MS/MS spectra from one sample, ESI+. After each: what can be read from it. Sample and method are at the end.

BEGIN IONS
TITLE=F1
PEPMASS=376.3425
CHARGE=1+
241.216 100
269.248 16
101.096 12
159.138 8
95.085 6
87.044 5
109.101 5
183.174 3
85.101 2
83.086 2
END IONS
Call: Ion formula probably C21H46NO4+. Another ion of the same compound would help confirm this. Some main peaks are unassigned, so the spectrum may be mixed. Eluted at 721 s.

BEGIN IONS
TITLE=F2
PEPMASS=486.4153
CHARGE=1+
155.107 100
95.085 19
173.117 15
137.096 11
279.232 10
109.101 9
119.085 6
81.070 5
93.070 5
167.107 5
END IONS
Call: Ion formula probably C28H56NO5+. This scan alone may not settle the call. Estimated probability 0.79. Eluted at 730 s.
Peak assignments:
- m/z 173.117 C9H17O3+
- m/z 167.107 C10H15O2+
- m/z 155.107 C9H15O2+
- m/z 137.096 C9H13O+
- m/z 119.085 C9H11+
- m/z 109.101 C8H13+
- m/z 95.085 C7H11+
- m/z 93.070 C7H9+
- m/z 81.070 C6H9+

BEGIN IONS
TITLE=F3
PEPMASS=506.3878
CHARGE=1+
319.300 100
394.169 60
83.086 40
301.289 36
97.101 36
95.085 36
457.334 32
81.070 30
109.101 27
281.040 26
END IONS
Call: Low-mass fragments fit 109.101 C8H13+, 97.101 C7H13+, 95.085 C7H11+, 83.086 C6H11+, 81.070 C6H9+. No confident formula. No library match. Eluted at 739 s.

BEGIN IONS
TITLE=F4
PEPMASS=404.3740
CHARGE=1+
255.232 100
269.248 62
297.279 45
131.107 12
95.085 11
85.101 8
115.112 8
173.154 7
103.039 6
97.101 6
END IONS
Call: Composition C23H50NO4+; not identified further. Another ion of the same compound would help confirm this. Some main peaks are unassigned, so the spectrum may be mixed. Eluted at 762 s.

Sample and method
Source given for the study: environmental samples
Instrument: Q Exactive
Preparation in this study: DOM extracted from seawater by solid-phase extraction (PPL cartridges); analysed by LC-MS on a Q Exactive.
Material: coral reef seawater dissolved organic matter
Setting: coral reef
Extract: solid-phase extraction (PPL)
Method: Q Exactive LC-MS
Dataset: DOM - Curacao Coral Reef
Accession: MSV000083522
